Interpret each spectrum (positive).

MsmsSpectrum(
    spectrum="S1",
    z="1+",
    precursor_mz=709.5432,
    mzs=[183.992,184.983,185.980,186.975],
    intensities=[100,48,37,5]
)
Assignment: Ranked ion formulas (unconfirmed): C37H78N2O8P+ (93% of fragment height). Retention 48.9 min.

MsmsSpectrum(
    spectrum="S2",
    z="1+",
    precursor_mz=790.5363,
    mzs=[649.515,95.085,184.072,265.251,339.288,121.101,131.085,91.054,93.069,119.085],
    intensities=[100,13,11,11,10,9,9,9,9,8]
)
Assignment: Ion formula C45H77NO8P+; adduct and structure open. Retention 49.6 min.

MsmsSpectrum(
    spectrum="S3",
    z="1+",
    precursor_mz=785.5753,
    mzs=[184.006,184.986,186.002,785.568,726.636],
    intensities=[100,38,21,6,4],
    label=["","C6H4NO4P+•","","precursor",""]
)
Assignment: Tentatively the lipid PE 38:4 (C43H78NO8P, [M+NH4]+). Retention 50.0 min.

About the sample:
Species: Mus musculus
Instrument: LTQ Orbitrap Velos Pro
Time: 2 days
Material: lung
Method: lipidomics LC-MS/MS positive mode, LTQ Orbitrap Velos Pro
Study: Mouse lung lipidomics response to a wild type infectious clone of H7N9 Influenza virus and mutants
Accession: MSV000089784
